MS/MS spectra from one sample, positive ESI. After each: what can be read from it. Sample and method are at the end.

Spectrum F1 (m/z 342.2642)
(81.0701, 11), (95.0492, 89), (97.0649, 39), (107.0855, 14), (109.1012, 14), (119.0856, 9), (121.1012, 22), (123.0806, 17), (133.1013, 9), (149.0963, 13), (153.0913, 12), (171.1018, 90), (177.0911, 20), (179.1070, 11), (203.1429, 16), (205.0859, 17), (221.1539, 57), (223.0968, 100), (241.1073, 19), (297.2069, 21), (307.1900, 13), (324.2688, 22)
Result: Best ion formula, uncertain: C19H36NO4+. Another ion of the same compound would help confirm this. Estimated probability 0.55. RT 9.0 min.
Annotated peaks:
  m/z 297.2069 C17H29O4+ (loss of C2H7N)
  m/z 179.1070 C11H15O2+ (loss of C8H21NO2)
  m/z 177.0911 C11H13O2+ (loss of C8H23NO2)
  m/z 171.1018 C9H15O3+ (loss of C10H21NO)
  m/z 153.0913 C9H13O2+ (loss of C10H23NO2)
  m/z 149.0963 C10H13O+ (loss of C9H23NO3)
  m/z 133.1013 C10H13+
  m/z 123.0806 C8H11O+
  m/z 119.0856 C9H11+
  m/z 109.1012 C8H13+
  m/z 107.0855 C8H11+
  m/z 97.0649 C6H9O+
  m/z 95.0492 C6H7O+
  m/z 81.0701 C6H9+

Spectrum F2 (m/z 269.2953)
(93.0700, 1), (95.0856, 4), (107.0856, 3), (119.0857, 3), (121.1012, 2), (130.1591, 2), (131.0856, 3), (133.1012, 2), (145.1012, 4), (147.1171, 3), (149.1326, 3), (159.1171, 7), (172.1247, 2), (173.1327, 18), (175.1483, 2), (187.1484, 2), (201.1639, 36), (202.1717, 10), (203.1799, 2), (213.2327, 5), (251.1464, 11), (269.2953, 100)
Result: Neutral losses: C4H8 to 213.2327. Fragments with one fitting formula: 130.1591 C8H20N+. No formula scored well. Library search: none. RT 9.1 min.

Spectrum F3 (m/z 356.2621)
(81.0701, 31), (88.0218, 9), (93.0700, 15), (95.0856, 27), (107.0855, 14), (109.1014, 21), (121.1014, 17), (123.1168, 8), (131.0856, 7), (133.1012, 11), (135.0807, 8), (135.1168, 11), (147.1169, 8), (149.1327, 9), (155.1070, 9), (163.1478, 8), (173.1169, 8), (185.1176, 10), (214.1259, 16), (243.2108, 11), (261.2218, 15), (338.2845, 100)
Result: Fragments with one fitting formula: 163.1478 C12H19+, 155.1070 C9H15O2+, 149.1327 C11H17+, 147.1169 C11H15+, 135.1168 C10H15+, 135.0807 C9H11O+, 133.1012 C10H13+, 131.0856 C10H11+, 123.1168 C9H15+, 109.1014 C8H13+, 107.0855 C8H11+, 95.0856 C7H11+, 93.0700 C7H9+, 81.0701 C6H9+. No formula scored well. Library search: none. RT 9.6 min.

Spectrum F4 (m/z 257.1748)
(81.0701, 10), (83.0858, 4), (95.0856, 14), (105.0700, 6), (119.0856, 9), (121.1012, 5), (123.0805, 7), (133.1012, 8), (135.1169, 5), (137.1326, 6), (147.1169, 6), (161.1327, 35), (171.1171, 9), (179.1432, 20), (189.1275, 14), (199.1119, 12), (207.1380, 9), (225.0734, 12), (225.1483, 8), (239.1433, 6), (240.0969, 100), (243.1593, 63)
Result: Best ion formula, uncertain: C14H25O4+. Estimated probability 0.51. RT 9.7 min.
Annotated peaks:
  m/z 243.1593 C13H23O4+ (loss of CH2)
  m/z 225.1483 C13H21O3+ (loss of CH4O)
  m/z 207.1380 C13H19O2+ (loss of CH6O2)
  m/z 189.1275 C13H17O+ (loss of CH8O3)
  m/z 179.1432 C12H19O+ (loss of C2H6O3)
  m/z 171.1171 C13H15+ (loss of CH10O4)
  m/z 161.1327 C12H17+ (loss of C2H8O4)
  m/z 147.1169 C11H15+ (loss of C3H10O4)
  m/z 137.1326 C10H17+ (loss of C4H8O4)
  m/z 135.1169 C10H15+ (loss of C4H10O4)
  m/z 133.1012 C10H13+ (loss of C4H12O4)
  m/z 123.0805 C8H11O+ (loss of C6H14O3)
  m/z 119.0856 C9H11+ (loss of C5H14O4)
  m/z 105.0700 C8H9+ (loss of C6H16O4)
  m/z 95.0856 C7H11+ (loss of C7H14O4)
  m/z 83.0858 C6H11+ (loss of C8H14O4)
  m/z 81.0701 C6H9+ (loss of C8H16O4)
Candidates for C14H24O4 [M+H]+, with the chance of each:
  methyl 9-(5-oxooxolan-2-yl)nonanoate, COC(=O)CCCCCCCCC1CCC(=O)O1, p=0.09
  something else, p=0.91

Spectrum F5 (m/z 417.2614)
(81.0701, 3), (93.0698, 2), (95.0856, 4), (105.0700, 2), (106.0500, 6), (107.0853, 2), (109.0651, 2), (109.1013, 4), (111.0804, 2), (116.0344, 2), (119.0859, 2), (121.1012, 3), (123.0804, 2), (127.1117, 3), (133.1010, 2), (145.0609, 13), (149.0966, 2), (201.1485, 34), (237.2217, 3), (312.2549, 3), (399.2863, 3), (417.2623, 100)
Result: Best ion formula, uncertain: C23H38NaO5+. Estimated probability 0.55. RT 10.2 min.
Annotated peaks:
  m/z 417.2623 C23H38NaO5+ (precursor)
  m/z 237.2217 C16H29O+ (loss of C7H9NaO4)
  m/z 201.1485 C11H21O3+
  m/z 149.0966 C10H13O+
  m/z 133.1010 C10H13+
  m/z 127.1117 C8H15O+
  m/z 123.0804 C8H11O+
  m/z 119.0859 C9H11+
  m/z 111.0804 C7H11O+
  m/z 109.1013 C8H13+
  m/z 109.0651 C7H9O+
  m/z 107.0853 C8H11+
  m/z 105.0700 C8H9+
  m/z 95.0856 C7H11+
  m/z 93.0698 C7H9+
  m/z 81.0701 C6H9+

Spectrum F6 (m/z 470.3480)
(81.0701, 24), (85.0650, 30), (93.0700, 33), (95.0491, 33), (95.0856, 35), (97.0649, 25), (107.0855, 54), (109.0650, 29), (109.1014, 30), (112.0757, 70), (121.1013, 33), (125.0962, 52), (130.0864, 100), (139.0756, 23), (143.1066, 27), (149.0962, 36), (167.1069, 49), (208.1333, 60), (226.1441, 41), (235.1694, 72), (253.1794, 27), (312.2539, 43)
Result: Best ion formula, uncertain: C26H48NO6+. This scan alone may not settle the call. Estimated probability 0.78. RT 10.3 min.
Annotated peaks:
  m/z 312.2539 C18H34NO3+ (loss of C8H14O3)
  m/z 253.1794 C15H25O3+
  m/z 235.1694 C15H23O2+
  m/z 226.1441 C12H20NO3+
  m/z 208.1333 C12H18NO2+
  m/z 167.1069 C10H15O2+
  m/z 149.0962 C10H13O+
  m/z 143.1066 C8H15O2+
  m/z 139.0756 C8H11O2+
  m/z 130.0864 C6H12NO2+
  m/z 125.0962 C8H13O+
  m/z 112.0757 C6H10NO+
  m/z 109.1014 C8H13+
  m/z 109.0650 C7H9O+
  m/z 107.0855 C8H11+
  m/z 97.0649 C6H9O+
  m/z 95.0856 C7H11+
  m/z 95.0491 C6H7O+
  m/z 93.0700 C7H9+
  m/z 85.0650 C5H9O+
  m/z 81.0701 C6H9+

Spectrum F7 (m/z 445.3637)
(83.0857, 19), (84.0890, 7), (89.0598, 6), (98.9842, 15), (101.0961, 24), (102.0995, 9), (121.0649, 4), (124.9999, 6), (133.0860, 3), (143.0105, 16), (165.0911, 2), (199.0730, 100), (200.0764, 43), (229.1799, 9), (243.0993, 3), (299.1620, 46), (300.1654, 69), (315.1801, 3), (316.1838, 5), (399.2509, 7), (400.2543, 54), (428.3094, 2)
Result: The ion is C24H49N2O5+. Another ion of the same compound would help confirm this. Much of the strong signal is not assigned to this ion. RT 10.5 min.

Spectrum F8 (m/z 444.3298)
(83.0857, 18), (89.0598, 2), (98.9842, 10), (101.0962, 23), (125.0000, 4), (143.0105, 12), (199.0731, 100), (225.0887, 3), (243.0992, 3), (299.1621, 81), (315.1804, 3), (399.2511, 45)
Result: Fragments with one fitting formula: 101.0962 C6H13O+, 83.0857 C6H11+. No formula scored well. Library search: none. RT 10.5 min.

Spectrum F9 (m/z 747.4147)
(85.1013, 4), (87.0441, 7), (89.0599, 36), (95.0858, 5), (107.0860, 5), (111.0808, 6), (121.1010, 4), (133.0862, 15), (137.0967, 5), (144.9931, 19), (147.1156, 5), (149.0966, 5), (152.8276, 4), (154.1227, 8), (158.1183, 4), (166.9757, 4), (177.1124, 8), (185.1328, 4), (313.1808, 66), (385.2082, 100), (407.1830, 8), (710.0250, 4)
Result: Best ion formula, uncertain: C36H68NaO10S2+. This scan alone may not settle the call. Estimated probability 0.80. RT 10.6 min.
Annotated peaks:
  m/z 185.1328 C14H17+
  m/z 149.0966 C10H13O+
  m/z 144.9931 C3H6NaO3S+
  m/z 137.0967 C9H13O+
  m/z 111.0808 C7H11O+
  m/z 107.0860 C8H11+
  m/z 95.0858 C7H11+
  m/z 87.0441 C4H7O2+
  m/z 85.1013 C6H13+

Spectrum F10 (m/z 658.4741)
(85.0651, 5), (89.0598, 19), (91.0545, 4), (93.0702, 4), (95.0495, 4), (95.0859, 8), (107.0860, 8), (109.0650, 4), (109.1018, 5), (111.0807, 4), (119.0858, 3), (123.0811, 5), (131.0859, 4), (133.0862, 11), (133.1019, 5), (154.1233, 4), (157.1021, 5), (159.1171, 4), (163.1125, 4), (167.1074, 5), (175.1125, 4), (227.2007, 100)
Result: [M+NH4]+ of C32H64O12; a weak lead is CCCCCCCCCCCC(=O)OCCOCCOCCOCCOCCOCCOCCOCCOCCOCCO or something close to it. Estimated probability 0.51. RT 10.7 min.
Annotated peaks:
  m/z 227.2007 C14H27O2+
  m/z 175.1125 C12H15O+
  m/z 167.1074 C10H15O2+
  m/z 163.1125 C11H15O+
  m/z 157.1021 C12H13+
  m/z 154.1233 C9H16NO+
  m/z 133.1019 C10H13+
  m/z 133.0862 C6H13O3+
  m/z 131.0859 C10H11+
  m/z 123.0811 C8H11O+
  m/z 111.0807 C7H11O+
  m/z 109.1018 C8H13+
  m/z 109.0650 C7H9O+
  m/z 107.0860 C8H11+
  m/z 95.0859 C7H11+
  m/z 95.0495 C6H7O+
  m/z 93.0702 C7H9+
  m/z 89.0598 C4H9O2+
  m/z 85.0651 C5H9O+
Candidates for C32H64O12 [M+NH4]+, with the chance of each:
  CCCCCCCCCCCC(=O)OCCOCCOCCOCCOCCOCCOCCOCCOCCOCCO, p=0.51
  something else, p=0.49

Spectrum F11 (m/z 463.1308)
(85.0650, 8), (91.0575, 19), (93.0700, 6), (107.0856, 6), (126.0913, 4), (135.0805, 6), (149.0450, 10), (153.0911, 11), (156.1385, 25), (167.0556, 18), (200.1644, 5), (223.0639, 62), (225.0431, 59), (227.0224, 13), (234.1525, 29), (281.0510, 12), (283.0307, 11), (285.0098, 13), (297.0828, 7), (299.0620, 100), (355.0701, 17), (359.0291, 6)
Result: Fragments with one fitting formula: 156.1385 C9H18NO+, 153.0911 C9H13O2+, 149.0450 C5H9O5+, 135.0805 C9H11O+, 107.0856 C8H11+, 93.0700 C7H9+, 85.0650 C5H9O+. No formula scored well. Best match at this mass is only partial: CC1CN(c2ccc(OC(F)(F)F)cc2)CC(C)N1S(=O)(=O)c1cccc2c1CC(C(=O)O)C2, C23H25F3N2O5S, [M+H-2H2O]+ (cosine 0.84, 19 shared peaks). RT 11.0 min.

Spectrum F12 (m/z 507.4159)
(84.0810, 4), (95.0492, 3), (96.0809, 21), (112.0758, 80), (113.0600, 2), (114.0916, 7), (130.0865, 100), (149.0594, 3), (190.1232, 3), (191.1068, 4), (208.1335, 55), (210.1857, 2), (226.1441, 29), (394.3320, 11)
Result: Best ion formula, uncertain: C30H55N2O4+. This scan alone may not settle the call. Estimated probability 0.76. RT 11.2 min.
Annotated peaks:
  m/z 394.3320 C24H44NO3+ (loss of C6H11NO)
  m/z 226.1441 C12H20NO3+
  m/z 208.1335 C12H18NO2+
  m/z 191.1068 C12H15O2+
  m/z 130.0865 C6H12NO2+
  m/z 114.0916 C6H12NO+
  m/z 112.0758 C6H10NO+
  m/z 96.0809 C6H10N+

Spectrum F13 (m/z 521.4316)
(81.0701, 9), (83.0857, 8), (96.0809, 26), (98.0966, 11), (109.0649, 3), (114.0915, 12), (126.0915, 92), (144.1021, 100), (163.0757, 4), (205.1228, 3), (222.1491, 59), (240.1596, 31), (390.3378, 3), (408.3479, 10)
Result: Best ion formula, uncertain: C31H57N2O4+. Estimated probability 0.84. RT 11.3 min.
Annotated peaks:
  m/z 408.3479 C25H46NO3+ (loss of C6H11NO)
  m/z 240.1596 C13H22NO3+
  m/z 222.1491 C13H20NO2+
  m/z 144.1021 C7H14NO2+
  m/z 126.0915 C7H12NO+
  m/z 114.0915 C6H12NO+
  m/z 98.0966 C6H12N+
  m/z 96.0809 C6H10N+
  m/z 83.0857 C6H11+
  m/z 81.0701 C6H9+

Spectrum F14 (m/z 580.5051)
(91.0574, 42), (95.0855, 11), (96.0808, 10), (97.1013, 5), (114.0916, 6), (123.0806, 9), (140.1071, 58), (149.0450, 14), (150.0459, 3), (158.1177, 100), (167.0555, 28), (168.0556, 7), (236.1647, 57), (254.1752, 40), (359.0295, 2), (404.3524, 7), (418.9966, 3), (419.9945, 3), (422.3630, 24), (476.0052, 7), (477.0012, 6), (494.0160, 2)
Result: Fragments with one fitting formula: 168.0556 C10H6N3+, 158.1177 C8H16NO2+, 149.0450 C5H9O5+, 140.1071 C8H14NO+, 123.0806 C8H11O+, 114.0916 C6H12NO+, 96.0808 C6H10N+, 95.0855 C7H11+. Candidate ion formulas, none certain: C34H66N3O4+ 0.10. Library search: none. RT 11.4 min.

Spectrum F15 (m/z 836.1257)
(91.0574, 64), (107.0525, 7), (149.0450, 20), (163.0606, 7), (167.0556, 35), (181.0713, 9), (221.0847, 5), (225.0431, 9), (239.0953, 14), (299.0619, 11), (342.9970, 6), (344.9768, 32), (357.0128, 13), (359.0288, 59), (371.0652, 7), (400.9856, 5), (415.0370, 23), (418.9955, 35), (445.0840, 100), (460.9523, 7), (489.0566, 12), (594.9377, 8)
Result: Fragments with one fitting formula: 163.0606 C6H11O5+, 149.0450 C5H9O5+. No formula scored well. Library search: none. RT 12.0 min.

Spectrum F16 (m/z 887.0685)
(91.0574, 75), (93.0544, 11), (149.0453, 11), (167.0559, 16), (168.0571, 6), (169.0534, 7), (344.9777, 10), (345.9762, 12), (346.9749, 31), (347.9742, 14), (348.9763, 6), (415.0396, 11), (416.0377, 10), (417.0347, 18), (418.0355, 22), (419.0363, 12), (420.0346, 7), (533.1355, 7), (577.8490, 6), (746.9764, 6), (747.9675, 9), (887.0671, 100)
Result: Fragments with one fitting formula: 93.0544 C3H9O3+. No formula scored well. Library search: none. RT 12.4 min.

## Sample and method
Source given for the study: environmental samples
MS platform: Q Exactive
Study design: Coral reef dissolved organic matter (DOM) from Mo'orea was extracted from seawater and profiled by untargeted LC-MS/MS.
Method: Q Exactive LC-MS/MS, PPL extract
Setting: coral reef, Mo'orea
Material: seawater DOM (PPL extract)
Dataset: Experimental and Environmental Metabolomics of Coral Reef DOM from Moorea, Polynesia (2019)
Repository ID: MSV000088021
